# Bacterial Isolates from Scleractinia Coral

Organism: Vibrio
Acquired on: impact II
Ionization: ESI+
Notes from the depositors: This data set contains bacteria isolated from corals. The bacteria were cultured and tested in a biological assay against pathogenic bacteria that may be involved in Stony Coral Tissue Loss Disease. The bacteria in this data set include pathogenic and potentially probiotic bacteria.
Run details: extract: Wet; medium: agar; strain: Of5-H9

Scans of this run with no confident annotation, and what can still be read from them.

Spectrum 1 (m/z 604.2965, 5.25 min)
high (40-100%): 70.065 [C4H8N+] 136.076 [C8H10NO+] 169.134 [C9H17N2O+] 197.128 [C10H17N2O2+] 227.103 [C10H15N2O4+] 604.297 [C29H42N5O9+ precursor] | mid (10-40%): 72.080 [C4H10N+] 116.071 [C5H10NO2+] 233.129 [C13H17N2O2+] 261.124 [C14H17N2O3+] 326.171 [C15H24N3O5+] | low (0-10%): 86.096 201.123 [C9H17N2O3+] 342.182 [C19H24N3O3+] 489.235 [C24H33N4O7+ (loss of C5H9NO2)]
Likely beta-casochemotide-1, CC(C)C(NC(=O)C1CCCN1C(=O)C(N)Cc1ccc(O)cc1)C(=O)NC(CCC(=O)O)C(=O)N1CCCC1C(=O)O or a close isomer (C29H41N5O9, [M+H]+). Class: Polypeptides.
Candidates for C29H41N5O9 [M+H]+, with the chance of each: beta-casochemotide-1, CC(C)C(NC(=O)C1CCCN1C(=O)C(N)Cc1ccc(O)cc1)C(=O)NC(CCC(=O)O)C(=O)N1CCCC1C(=O)O 0.76; something else 0.24

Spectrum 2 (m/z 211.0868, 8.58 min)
high (40-100%): 169.076 [C11H9N2+ (loss of C2H2O)] 193.076 [C13H9N2+ (loss of H2O)] 211.087 [C13H11N2O+ precursor] | mid (10-40%): 167.061 [C11H7N2+ (loss of C2H4O)] | low (0-10%): 115.055 [C9H7+ (loss of C4H4N2O)]
[M+H]+ of C13H10N2O, probably 1-acetyl beta carboline, CC(=O)c1nccc2c1[nH]c1ccccc12.
Candidates for C13H10N2O [M+H]+, with the chance of each: 1-acetyl beta carboline, CC(=O)c1nccc2c1[nH]c1ccccc12 0.74; 1-(3H-benzo[e]benzimidazol-2-yl)ethanone, CC(=O)c1nc2c(ccc3ccccc32)[nH]1 0.05; something else 0.21

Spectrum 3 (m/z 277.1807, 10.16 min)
high (40-100%): 235.170 [C15H23O2+ (loss of C2H2O)] 277.180 [C17H25O3+ precursor] | mid (10-40%): 179.107 [C11H15O2+ (loss of C6H10O)] | low (0-10%): 131.086 [C10H11+ (loss of C7H14O3)] 159.117 [C12H15+ (loss of C5H10O3)]
Likely C=C1C(C2C(CCC(C)=O)C2(C)C)=CCC1OC(C)=O or a close isomer (C17H24O3, [M+H]+).
Candidates for C17H24O3 [M+H]+, with the chance of each: C=C1C(C2C(CCC(C)=O)C2(C)C)=CCC1OC(C)=O 0.45; (2,6-ditert-butyl-4-formylphenyl) acetate, CC(=O)Oc1c(C(C)(C)C)cc(C=O)cc1C(C)(C)C 0.11; CC(=O)Oc1c(C)cc2c(c1O)C(C)CCC2C(C)C 0.04; something else 0.40

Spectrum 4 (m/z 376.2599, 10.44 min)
high (40-100%): 376.259 [C21H34N3O3+ precursor] | mid (10-40%): 209.129 [C11H17N2O2+ (loss of C10H17NO)] 275.175 [C16H23N2O2+ (loss of C5H11NO)] 292.202 [C16H26N3O2+ (loss of C5H8O)] 302.186 [C17H24N3O2+ (loss of C4H10O)] | low (0-10%): 125.071 [C6H9N2O+] 191.118 [C11H15N2O+ (loss of C10H19NO2)] 210.131 218.129 [C12H16N3O+ (loss of C9H18O2)]
[M+H]+ of C21H33N3O3; best candidate, uncertain: CC(C)(C)C(=O)Nc1cc(NC(=O)C(C)(C)C)cc(NC(=O)C(C)(C)C)c1.
Candidates for C21H33N3O3 [M+H]+, with the chance of each: CC(C)(C)C(=O)Nc1cc(NC(=O)C(C)(C)C)cc(NC(=O)C(C)(C)C)c1 0.69; something else 0.31

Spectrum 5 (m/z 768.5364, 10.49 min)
high (40-100%): 376.260 [C21H34N3O3+] 398.241 | mid (10-40%): 393.286 [C21H37N4O3+] | low (0-10%): 404.240 582.858
Ion formula probably C42H70N7O6+. Another ion of the same compound would help confirm this.

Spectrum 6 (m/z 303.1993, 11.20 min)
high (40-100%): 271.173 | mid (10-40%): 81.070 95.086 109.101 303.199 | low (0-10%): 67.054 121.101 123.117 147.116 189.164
Neutral losses: CH4O to 271.173. Formula candidates: C16H31O3S+ (95% of fragment height). Assuming C16H31O3S+: main product ions: 271.173 C15H27O2S+, 189.164 C14H21+, 109.101 C8H13+, 95.086 C7H11+, 81.070 C6H9+, 67.054 C5H7+. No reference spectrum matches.

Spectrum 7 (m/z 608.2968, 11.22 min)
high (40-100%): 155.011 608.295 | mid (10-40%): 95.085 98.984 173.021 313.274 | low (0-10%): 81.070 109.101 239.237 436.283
Low-mass fragments fit 109.101 C8H13+, 95.085 C7H11+, 81.070 C6H9+. Formula candidates: C31H47NO9P+ (100% of fragment height). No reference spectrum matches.

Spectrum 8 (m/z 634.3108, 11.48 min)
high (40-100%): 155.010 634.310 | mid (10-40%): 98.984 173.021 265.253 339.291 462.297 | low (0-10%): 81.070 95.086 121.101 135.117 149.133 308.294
Low-mass fragments fit 95.086 C7H11+, 81.070 C6H9+. Formula: undetermined. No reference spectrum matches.

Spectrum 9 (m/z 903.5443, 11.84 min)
high (40-100%): 311.258 [C19H35O3+] 452.277 [C21H43NO7P+] | mid (10-40%): 312.262 903.547 [C42H85N2O14P2+ precursor] | low (0-10%): 155.010 216.063 [C5H15NO6P+] 237.221 280.264 [C18H34NO+] 391.225 434.267
Ion formula probably C42H85N2O14P2+.

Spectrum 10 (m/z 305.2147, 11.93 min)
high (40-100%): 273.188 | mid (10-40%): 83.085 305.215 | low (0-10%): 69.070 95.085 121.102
Neutral losses: CH4O to 273.188. Formula candidates: C16H33O3S+ (100% of fragment height). The first would be C16H32O3S as [M+H]+. Assuming C16H33O3S+: fragments: 273.188 C15H29O2S+, 95.085 C7H11+, 83.085 C6H11+, 69.070 C5H9+. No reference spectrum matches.

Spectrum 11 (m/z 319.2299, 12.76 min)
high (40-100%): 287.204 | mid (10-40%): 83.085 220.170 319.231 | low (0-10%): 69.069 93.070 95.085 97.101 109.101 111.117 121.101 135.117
Neutral losses: CH4O to 287.204. Formula candidates: C17H35O3S+ (88% of fragment height). The first would be C17H34O3S as [M+H]+. Assuming C17H35O3S+: fragments: 287.204 C16H31O2S+, 97.101 C7H13+, 95.085 C7H11+, 93.070 C7H9+, 83.085 C6H11+, 69.069 C5H9+. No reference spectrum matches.

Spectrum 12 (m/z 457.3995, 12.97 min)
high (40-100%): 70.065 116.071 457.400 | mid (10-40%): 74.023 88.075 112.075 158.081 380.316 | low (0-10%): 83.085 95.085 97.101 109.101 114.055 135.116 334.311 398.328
Formula candidates: C26H53N2O4+ (94% of fragment height). The first would be C26H52N2O4 as [M+H]+. Assuming C26H53N2O4+: main product ions: 398.328 C23H44NO4+, 380.316 C23H42NO3+, 158.081 C7H12NO3+, 116.071 C5H10NO2+, 114.055 C5H8NO2+, 112.075 C6H10NO+, 97.101 C7H13+, 88.075 C4H10NO+, 83.085 C6H11+, 74.023 C2H4NO2+, 70.065 C4H8N+. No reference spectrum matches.

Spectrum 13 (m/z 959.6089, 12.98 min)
high (40-100%): 339.289 [C21H39O3+] 480.308 [C23H47NO7P+] | mid (10-40%): 959.607 [C46H93N2O14P2+ precursor] | low (0-10%): 155.010 216.063 [C5H15NO6P+] 265.252 308.295 [C20H38NO+] 419.255 462.298 [C23H45NO6P+]
Ion formula probably C46H93N2O14P2+.

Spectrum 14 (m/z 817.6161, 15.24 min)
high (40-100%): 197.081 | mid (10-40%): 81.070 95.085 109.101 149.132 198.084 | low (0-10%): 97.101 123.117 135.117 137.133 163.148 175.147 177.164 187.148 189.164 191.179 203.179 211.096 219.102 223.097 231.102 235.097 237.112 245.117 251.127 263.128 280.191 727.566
Low-mass fragments fit 163.148 C12H19+, 149.132 C11H17+, 123.117 C9H15+, 109.101 C8H13+, 95.085 C7H11+, 81.070 C6H9+. Formula: undetermined. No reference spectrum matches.

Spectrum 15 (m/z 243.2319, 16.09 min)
high (40-100%): 243.232 [C15H31O2+ precursor] | mid (10-40%): 71.085 [C5H11+ (loss of C10H20O2)] 89.059 103.075 [C5H11O2+ (loss of C10H20)] | low (0-10%): 95.086 [C7H11+ (loss of C8H20O2)] 97.100 [C7H13+ (loss of C8H18O2)]
A weak lead: FA 15:0, C15H30O2, [M+H]+.

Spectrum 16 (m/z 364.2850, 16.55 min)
high (40-100%): 364.285 [C22H38NO3+ precursor] | mid (10-40%): 108.081 [C7H10N+] 122.097 [C8H12N+] 278.211 [C17H28NO2+ (loss of C5H10O)] | low (0-10%): 81.070 [C6H9+] 138.092 [C8H12NO+]
Ion formula probably C22H38NO3+.
Candidates for C22H37NO3 [M+H]+, with the chance of each: CC(=CCC(C)C=C1CN2CCCC2C(C)(O)C1)C1OC(C)(C)OC1C 0.07; 3-(4-dodecanoyl-1,3,5-trimethylpyrrol-2-yl)propanoic acid, CCCCCCCCCCCC(=O)c1c(C)c(CCC(=O)O)n(C)c1C 0.06; C=CCCCCCCCCC1=CC2COCC(C1)N2C(=O)OC(C)(C)C 0.05; something else 0.82

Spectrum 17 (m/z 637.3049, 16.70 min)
high (40-100%): 337.024 [C11H15O8P2+] 393.086 [C15H23O8P2+] 637.305 [C33H51O8P2+ precursor] | mid (10-40%): 147.117 [C11H15+] 239.047 [C11H12O4P+] 525.180 [C25H35O8P2+ (loss of C8H16)] 581.242 [C29H43O8P2+ (loss of C4H8)] | low (0-10%): 83.049 [C5H7O+] 133.101 163.015 [C5H8O4P+] 189.164 [C14H21+] 469.118 [C21H27O8P2+ (loss of C12H24)]
[M+H]+ of C33H50O8P2; best candidate, uncertain: CC(C)(C)c1ccc(OP2(=O)OCC3(CO2)COP(=O)(Oc2ccc(C(C)(C)C)cc2C(C)(C)C)OC3)c(C(C)(C)C)c1.
Candidates for C33H50O8P2 [M+H]+, with the chance of each: CC(C)(C)c1ccc(OP2(=O)OCC3(CO2)COP(=O)(Oc2ccc(C(C)(C)C)cc2C(C)(C)C)OC3)c(C(C)(C)C)c1 0.64; something else 0.36

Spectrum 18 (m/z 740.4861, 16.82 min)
high (40-100%): 289.216 [C19H29O2+] 345.242 [C22H33O3+] 599.466 740.484 [C40H71NO9P+ precursor] | mid (10-40%): 165.127 [C11H17O+] 191.143 [C13H19O+] 280.264 [C18H34NO+] 738.502 | low (0-10%): 69.070 81.070 [C6H9+] 95.085 [C7H11+] 99.080 [C6H11O+] 107.085 109.101 [C8H13+] 111.117 121.101 135.117 139.111 [C9H15O+] 149.133 [C11H17+] 161.133 [C12H17+] 185.133 203.137 219.211 229.159 237.222 [C16H29O+] 261.222 [C18H29O+] 311.258 [C19H35O3+] 327.232 [C22H31O2+]
Ion formula probably C40H71NO9P+.

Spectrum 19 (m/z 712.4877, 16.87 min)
high (40-100%): 575.502 [C35H68NaO4+ (loss of C2H4NO4P)] | mid (10-40%): 81.070 [C6H9+] 95.085 [C7H11+] 97.101 [C7H13+] 109.101 [C8H13+] 120.966 135.116 164.008 [C2H8NNaO4P+] 237.221 [C16H29O+] 280.264 [C18H34NO+] 712.487 [C37H72NNaO8P+ precursor] | low (0-10%): 69.069 [C5H9+] 111.117 [C8H15+] 123.117 [C9H15+] 149.133 [C11H17+] 311.258 [C19H35O3+] 549.489 [C35H65O4+ (loss of C2H7NNaO4P)]
C37H72NNaO8P+; most likely C37H72NO8P as [M+Na]+. No structure assigned. This scan alone may not settle the call.
